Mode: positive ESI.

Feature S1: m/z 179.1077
m/z 58.0669 / 15, 95.0502 / 12 [C6H7O+ loss of C5H8O], 105.0708 / 17 [C8H9+ loss of C3H6O2], 107.0864 / 20 [C8H11+ loss of C3H4O2], 119.0864 / 19 [C9H11+ loss of C2H4O2], 133.1019 / 44, 137.0605 / 12 [C8H9O2+ loss of C3H6], 137.0967 / 18 [C9H13O+ loss of C2H2O], 161.0968 / 27 [C11H13O+ loss of H2O], 179.1073 / 100 [C11H15O2+ (precursor)].
Call: C11H15O2+; most likely C11H14O2 as [M+H]+. No structure assigned. Confidence 0.76. Eluted at 365 s.
Possible structures (probability): Loliolide, CC1(C)CC(O)CC2(C)OC(=O)C=C12 as [M+H-H2O]+ 0.19; 4a,7-dimethyl-6,8a-dihydro-5H-chromen-2-one, CC1=CC2OC(=O)C=CC2(C)CC1 as [M+H]+ 0.04; something else 0.77

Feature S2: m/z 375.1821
m/z 83.0503 / 54 [C5H7O+], 107.0865 / 61 [C8H11+], 119.0863 / 60 [C9H11+], 241.1232 / 53 [C16H17O2+], 269.1196 / 52 [C17H17O3+], 329.1403 / 68 [C19H21O5+ loss of C2H6O], 329.1788 / 54, 357.1312 / 57, 357.1759 / 55, 375.1845 / 100 [C21H27O6+ (precursor)].
Call: C21H27O6+; most likely C21H26O6 as [M+H]+. No structure assigned. Confidence 0.85. Eluted at 365 s.

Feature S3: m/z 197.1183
m/z 91.0553 / 85 [C7H7+], 107.0864 / 37 [C8H11+ loss of C3H6O3], 124.0765 / 100, 133.1019 / 34, 135.1175 / 34 [C10H15+ loss of CH2O3], 137.0967 / 30 [C9H13O+ loss of C2H4O2], 138.0919 / 22, 161.0969 / 24 [C11H13O+ loss of 2 H2O], 179.1075 / 82 [C11H15O2+ loss of H2O], 197.1175 / 80 [C11H17O3+ (precursor)].
Call: [M+H]+ of C11H16O3, probably Loliolide, CC1(C)CC(O)CC2(C)OC(=O)C=C12. Likely class: Benzofurans. Confidence 0.78. Eluted at 339 s.
Possible structures for C11H16O3 [M+H]+ (probability): Loliolide, CC1(C)CC(O)CC2(C)OC(=O)C=C12 0.78; something else 0.22

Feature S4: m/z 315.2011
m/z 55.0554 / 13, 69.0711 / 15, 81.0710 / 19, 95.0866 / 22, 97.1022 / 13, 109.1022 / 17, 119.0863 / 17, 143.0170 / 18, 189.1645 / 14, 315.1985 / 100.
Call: Fragments with one fitting formula: 109.1022 C8H13+, 97.1022 C7H13+, 95.0866 C7H11+, 81.0710 C6H9+, 69.0711 C5H9+, 55.0554 C4H7+. Eluted at 362 s.

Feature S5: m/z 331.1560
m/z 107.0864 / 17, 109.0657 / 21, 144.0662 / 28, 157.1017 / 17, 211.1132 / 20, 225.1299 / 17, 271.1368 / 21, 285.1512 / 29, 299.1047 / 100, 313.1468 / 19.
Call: Losses from the precursor: H2O to 313.1468, CH2O2 to 285.1512. Fragments with one fitting formula: 157.1017 C12H13+, 109.0657 C7H9O+, 107.0864 C8H11+. Eluted at 353 s.

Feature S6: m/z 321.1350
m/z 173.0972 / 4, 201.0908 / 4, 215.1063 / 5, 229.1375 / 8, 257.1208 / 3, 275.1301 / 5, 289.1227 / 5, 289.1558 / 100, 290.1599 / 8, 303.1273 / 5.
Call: C17H21O6+; most likely C17H20O6 as [M+H]+. No structure assigned. Much of the strong signal is not assigned to this ion. Eluted at 301 s.

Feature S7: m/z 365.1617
m/z 173.0967 / 41 [C12H13O+], 241.1232 / 42 [C16H17O2+], 259.1344 / 46 [C16H19O3+], 273.1497 / 39 [C17H21O3+ loss of C2H4O4], 287.1295 / 39 [C17H19O4+ loss of C2H6O3], 301.1450 / 62 [C18H21O4+ loss of CH2O2 + H2O], 319.1564 / 45 [C18H23O5+ loss of CH2O2], 329.1399 / 41 [C19H21O5+ loss of 2 H2O], 347.1517 / 65 [C19H23O6+ loss of H2O], 365.1610 / 100 [C19H25O7+ (precursor)].
Call: C19H25O7+; most likely C19H24O7 as [M+H]+. No structure assigned. Confidence 0.84. Eluted at 364 s.

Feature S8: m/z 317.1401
m/z 140.0172 / 52, 183.1174 / 57 [C14H15+], 185.0966 / 54 [C13H13O+], 200.0386 / 100, 211.1138 / 61 [C15H15O+], 215.1073 / 52 [C14H15O2+], 225.1287 / 51 [C16H17O+ loss of C2H4O4], 257.1226 / 61, 271.1353 / 77 [C17H19O3+ loss of CH2O2], 285.1607 / 68.
Call: Composition C18H21O5+; not identified further. Confidence 0.99. Eluted at 326 s.

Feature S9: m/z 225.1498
m/z 71.0503 / 19 [C4H7O+], 99.0451 / 100 [C5H7O2+], 107.0865 / 28 [C8H11+], 109.0657 / 21 [C7H9O+], 123.0813 / 22, 123.1176 / 13 [C9H15+], 165.1283 / 13 [C11H17O+ loss of C2H4O2], 167.1075 / 27 [C10H15O2+ loss of C3H6O], 183.1389 / 38 [C11H19O2+ loss of C2H2O], 225.1499 / 16 [C13H21O3+ (precursor)].
Call: C13H21O3+; most likely C13H20O3 as [M+H]+. No structure assigned. Confidence 0.83. Eluted at 356 s.

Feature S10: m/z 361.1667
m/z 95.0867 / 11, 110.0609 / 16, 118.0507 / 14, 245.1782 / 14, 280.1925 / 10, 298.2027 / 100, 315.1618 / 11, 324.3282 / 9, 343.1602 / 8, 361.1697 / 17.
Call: C20H25O6+; most likely C20H24O6 as [M+H]+. No structure assigned. Eluted at 358 s.

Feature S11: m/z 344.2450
m/z 62.0613 / 5 [C2H8NO+], 81.0710 / 7 [C6H9+], 84.0819 / 4 [C5H10N+], 101.0242 / 5 [C4H5O3+], 102.0923 / 100 [C5H12NO+], 103.0956 / 4, 123.1177 / 18 [C9H15+], 128.1078 / 4 [C7H14NO+], 300.2337 / 5, 344.2442 / 37 [C18H34NO5+ (precursor)].
Call: C18H34NO5+; most likely C18H33NO5 as [M+H]+. No structure assigned. Confidence 0.82. Eluted at 321 s.

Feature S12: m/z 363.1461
m/z 229.1222 / 30, 239.1077 / 29 [C16H15O2+], 257.1210 / 32, 271.1344 / 35 [C17H19O3+ loss of C2H4O4], 289.1551 / 51, 299.1302 / 37 [C18H19O4+ loss of CH2O2 + H2O], 317.1409 / 61 [C18H21O5+ loss of CH2O2], 331.1665 / 63, 345.1359 / 48 [C19H21O6+ loss of H2O], 363.1493 / 100 [C19H23O7+ (precursor)].
Call: C19H23O7+; most likely C19H22O7 as [M+H]+. No structure assigned. Confidence 0.99. Eluted at 332 s.

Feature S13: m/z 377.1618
m/z 95.0864 / 44 [C7H11+], 158.0609 / 84, 271.1337 / 44 [C17H19O3+], 285.1494 / 43 [C18H21O3+ loss of C2H4O4], 313.1442 / 60 [C19H21O4+ loss of CH2O2 + H2O], 317.1404 / 43 [C18H21O5+ loss of C2H4O2], 331.1552 / 69 [C19H23O5+ loss of CH2O2], 359.1529 / 67 [C20H23O6+ loss of H2O], 359.2330 / 82, 377.1626 / 100 [C20H25O7+ (precursor)].
Call: C20H25O7+; most likely C20H24O7 as [M+H]+. No structure assigned. Confidence 0.89. Eluted at 369 s.

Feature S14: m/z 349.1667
m/z 201.0918 / 36 [C13H13O2+], 229.1232 / 35 [C15H17O2+], 271.1347 / 37 [C17H19O3+ loss of C2H6O3], 285.1154 / 36 [C17H17O4+ loss of C2H8O2], 285.1505 / 45 [C18H21O3+ loss of CH2O2 + H2O], 303.1244 / 41 [C17H19O5+ loss of C2H6O], 303.1617 / 42 [C18H23O4+ loss of CH2O2], 331.1207 / 44, 331.1570 / 60 [C19H23O5+ loss of H2O], 349.1685 / 100 [C19H25O6+ (precursor)].
Call: C19H25O6+; most likely C19H24O6 as [M+H]+. No structure assigned. Confidence 0.85. Eluted at 356 s.

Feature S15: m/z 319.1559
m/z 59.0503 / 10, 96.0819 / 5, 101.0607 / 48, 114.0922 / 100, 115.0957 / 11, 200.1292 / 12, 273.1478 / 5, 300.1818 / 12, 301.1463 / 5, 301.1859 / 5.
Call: Tentative composition C18H23O5+. This scan alone may not settle the call. Much of the strong signal is not assigned to this ion. Eluted at 336 s.

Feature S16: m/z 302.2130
m/z 214.1597 / 5 [C15H20N+ loss of C4H8O2], 215.1636 / 1, 229.1835 / 14 [C16H23N+•], 230.1863 / 2, 286.0480 / 1, 287.0519 / 1, 302.2128 / 100 [C19H28NO2+ (precursor)].
Call: Tentative composition C19H28NO2+. Confidence 0.62. Eluted at 320 s.

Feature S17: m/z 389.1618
m/z 93.0708 / 43 [C7H9+], 95.0502 / 54 [C6H7O+], 105.0710 / 40 [C8H9+], 109.0660 / 46 [C7H9O+], 157.1021 / 40 [C12H13+], 283.1348 / 40 [C18H19O3+], 325.1443 / 45 [C20H21O4+ loss of CH2O2 + H2O], 343.1566 / 69 [C20H23O5+ loss of CH2O2], 371.1537 / 64, 389.1644 / 100 [C21H25O7+ (precursor)].
Call: C21H25O7+; most likely C21H24O7 as [M+H]+. No structure assigned. Confidence 0.86. Eluted at 349 s.

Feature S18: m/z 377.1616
m/z 93.0708 / 22 [C7H9+], 158.0609 / 100, 173.0970 / 20 [C12H13O+], 225.1289 / 19 [C16H17O+], 253.1234 / 22 [C17H17O2+], 285.1488 / 22 [C18H21O3+ loss of C2H4O4], 313.1446 / 25 [C19H21O4+ loss of CH2O2 + H2O], 331.1547 / 29 [C19H23O5+ loss of CH2O2], 359.1522 / 28 [C20H23O6+ loss of H2O], 377.1640 / 66 [C20H25O7+ (precursor)].
Call: C20H25O7+; most likely C20H24O7 as [M+H]+. No structure assigned. Confidence 0.88. Eluted at 359 s.

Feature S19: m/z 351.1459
m/z 95.0867 / 76 [C7H11+], 119.0865 / 71 [C9H11+], 173.0967 / 68 [C12H13O+], 215.1080 / 72 [C14H15O2+], 289.1092 / 70 [C16H17O5+ loss of C2H6O2], 289.1453 / 81 [C17H21O4+ loss of CH2O3], 308.1873 / 100, 335.1125 / 72 [C17H19O7+ loss of CH4], 335.1510 / 80, 336.1461 / 99.
Call: C18H23O7+; most likely C18H22O7 as [M+H]+. No structure assigned. This scan alone may not settle the call. Confidence 0.87. Eluted at 313 s.

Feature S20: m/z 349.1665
m/z 119.0862 / 39 [C9H11+], 145.1018 / 39 [C11H13+], 211.1126 / 37 [C15H15O+], 229.1229 / 37 [C15H17O2+], 243.1395 / 40 [C16H19O2+], 271.1350 / 41 [C17H19O3+ loss of C2H6O3], 285.1501 / 48 [C18H21O3+ loss of CH2O2 + H2O], 303.1610 / 48 [C18H23O4+ loss of CH2O2], 331.1561 / 64 [C19H23O5+ loss of H2O], 349.1689 / 100 [C19H25O6+ (precursor)].
Call: Tentative composition C19H25O6+. This scan alone may not settle the call. Confidence 0.76. Eluted at 367 s.

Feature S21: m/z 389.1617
m/z 105.0710 / 34 [C8H9+], 107.0864 / 31 [C8H11+], 109.0656 / 35 [C7H9O+], 119.0865 / 35 [C9H11+], 229.1234 / 33 [C15H17O2+], 325.1443 / 32 [C20H21O4+ loss of CH2O2 + H2O], 343.1561 / 50 [C20H23O5+ loss of CH2O2], 371.1541 / 58, 372.1464 / 31, 389.1646 / 100 [C21H25O7+ (precursor)].
Call: C21H25O7+; most likely C21H24O7 as [M+H]+. No structure assigned. Confidence 0.83. Eluted at 338 s.

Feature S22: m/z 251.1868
m/z 59.0504 / 100 [C3H7O+], 117.0919 / 12 [C6H13O2+], 119.0864 / 7 [C9H11+], 163.0761 / 7, 191.0702 / 8, 191.1074 / 7, 205.0854 / 7, 205.1220 / 7, 234.1135 / 7, 251.1830 / 18.
Call: [M+H]+ of C12H26O5; best candidate, uncertain: Tetrapropylene glycol, CC(O)COC(C)COC(C)COC(C)CO. Likely class: Organooxygen compounds. Confidence 0.51. Eluted at 305 s.
Possible structures for C12H26O5 [M+H]+ (probability): Tetrapropylene glycol, CC(O)COC(C)COC(C)COC(C)CO 0.51; something else 0.49

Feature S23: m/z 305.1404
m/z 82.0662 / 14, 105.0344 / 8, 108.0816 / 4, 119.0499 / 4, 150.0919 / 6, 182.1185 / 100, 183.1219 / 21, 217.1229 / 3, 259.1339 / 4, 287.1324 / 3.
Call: C17H21O5+; most likely C17H20O5 as [M+H]+. No structure assigned. Much of the strong signal is not assigned to this ion. Eluted at 322 s.

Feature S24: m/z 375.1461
m/z 81.0710 / 41 [C6H9+], 109.0659 / 43 [C7H9O+], 241.1229 / 49 [C16H17O2+], 269.1181 / 40 [C17H17O3+], 283.1342 / 53 [C18H19O3+ loss of C2H4O4], 311.1290 / 44 [C19H19O4+ loss of CH2O2 + H2O], 329.1411 / 50 [C19H21O5+ loss of CH2O2], 329.1699 / 40, 357.1753 / 56, 375.1476 / 100 [C20H23O7+ (precursor)].
Call: C20H23O7+; most likely C20H22O7 as [M+H]+. No structure assigned. Confidence 0.94. Eluted at 362 s.

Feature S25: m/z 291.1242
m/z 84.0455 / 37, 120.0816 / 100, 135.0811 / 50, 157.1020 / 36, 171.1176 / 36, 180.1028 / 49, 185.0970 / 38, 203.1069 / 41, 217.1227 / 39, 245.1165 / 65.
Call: Losses from the precursor: C2H2O3 to 217.1227. Fragments with one fitting formula: 171.1176 C13H15+, 157.1020 C12H13+, 120.0816 C8H10N+, 84.0455 C4H6NO+. Eluted at 332 s.

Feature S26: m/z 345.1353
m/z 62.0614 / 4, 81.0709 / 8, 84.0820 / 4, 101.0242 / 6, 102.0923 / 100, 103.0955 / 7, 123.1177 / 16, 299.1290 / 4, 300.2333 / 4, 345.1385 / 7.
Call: Tentative composition C19H21O6+. This scan alone may not settle the call. Much of the strong signal is not assigned to this ion. Eluted at 322 s.

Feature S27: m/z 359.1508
m/z 102.0923 / 48, 107.0866 / 45 [C8H11+], 119.0863 / 44 [C9H11+], 133.1019 / 53, 135.0813 / 53, 149.0970 / 46 [C10H13O+], 161.0967 / 56 [C11H13O+], 205.1352 / 74, 313.1453 / 47 [C19H21O4+ loss of CH2O2], 359.1533 / 100 [C20H23O6+ (precursor)].
Call: C20H23O6+; most likely C20H22O6 as [M+H]+. No structure assigned. Confidence 0.74. Eluted at 369 s.
Possible structures for C20H22O6 [M+H]+ (probability): Triptonide, CC(C)C12OC1C1OC13C1(C)CCC4=C(COC4=O)C1CC1OC13C2=O 0.11; something else 0.89

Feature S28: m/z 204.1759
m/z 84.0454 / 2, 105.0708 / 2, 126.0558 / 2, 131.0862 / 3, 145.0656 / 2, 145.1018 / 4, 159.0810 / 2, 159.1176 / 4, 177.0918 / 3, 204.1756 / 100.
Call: Composition C14H22N+; not identified further. Eluted at 345 s.

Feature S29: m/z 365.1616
m/z 69.0710 / 58 [C5H9+], 157.1020 / 49 [C12H13+], 173.0972 / 51 [C12H13O+], 259.1332 / 52 [C16H19O3+], 287.1288 / 50 [C17H19O4+ loss of C2H6O3], 301.1451 / 64 [C18H21O4+ loss of CH2O2 + H2O], 305.1411 / 50 [C17H21O5+ loss of C2H4O2], 319.1557 / 64 [C18H23O5+ loss of CH2O2], 347.1513 / 81 [C19H23O6+ loss of H2O], 365.1615 / 100 [C19H25O7+ (precursor)].
Call: C19H25O7+; most likely C19H24O7 as [M+H]+. No structure assigned. Confidence 0.89. Eluted at 353 s.

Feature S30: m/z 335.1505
m/z 157.1021 / 28 [C12H13+], 164.0714 / 41, 215.1075 / 28 [C14H15O2+], 229.1234 / 31 [C15H17O2+], 271.1340 / 34 [C17H19O3+ loss of CH2O2 + H2O], 289.1459 / 42 [C17H21O4+ loss of CH2O2], 303.1362 / 39, 317.1420 / 41 [C18H21O5+ loss of H2O], 318.1365 / 27, 335.1522 / 100 [C18H23O6+ (precursor)].
Call: C18H23O6+; most likely C18H22O6 as [M+H]+. No structure assigned. Confidence 0.82. Eluted at 331 s.

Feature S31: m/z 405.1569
m/z 109.0657 / 56 [C7H9O+], 133.1018 / 44, 135.0812 / 54, 239.1084 / 45 [C16H15O2+], 341.1408 / 58 [C20H21O5+ loss of CH2O2 + H2O], 359.1516 / 69 [C20H23O6+ loss of CH2O2], 387.1444 / 56 [C21H23O7+ loss of H2O], 387.1943 / 55, 388.1419 / 46, 405.1612 / 100 [C21H25O8+ (precursor)].
Call: C21H25O8+; most likely C21H24O8 as [M+H]+. No structure assigned. Confidence 0.86. Eluted at 324 s.

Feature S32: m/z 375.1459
m/z 109.0656 / 31 [C7H9O+], 255.1135 / 72, 273.1248 / 88, 283.1082 / 54, 287.1401 / 54, 301.1190 / 33, 329.1439 / 34, 347.1602 / 43, 357.1352 / 34 [C20H21O6+ loss of H2O], 375.1486 / 100 [C20H23O7+ (precursor)].
Call: C20H23O7+; most likely C20H22O7 as [M+H]+. No structure assigned. Confidence 0.89. Eluted at 338 s.

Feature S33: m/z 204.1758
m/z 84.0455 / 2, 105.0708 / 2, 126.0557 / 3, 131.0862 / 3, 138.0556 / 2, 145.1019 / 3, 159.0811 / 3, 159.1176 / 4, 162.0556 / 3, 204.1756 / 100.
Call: Composition C14H22N+; not identified further. Eluted at 323 s.

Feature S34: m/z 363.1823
m/z 93.0708 / 37 [C7H9+], 105.0707 / 36 [C8H9+], 119.0862 / 35 [C9H11+], 257.1176 / 33 [C16H17O3+], 298.2025 / 100, 299.2060 / 44, 317.1403 / 45 [C18H21O5+ loss of C2H6O], 345.1354 / 38, 345.1726 / 35 [C20H25O5+ loss of H2O], 363.1862 / 46 [C20H27O6+ (precursor)].
Call: C20H27O6+; most likely C20H26O6 as [M+H]+. No structure assigned. Confidence 0.93. Eluted at 366 s.

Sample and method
Listed for the study as a whole: Synechococcus, environmental samples
MS platform: Q Exactive
Method: Pos mode, MS2
Data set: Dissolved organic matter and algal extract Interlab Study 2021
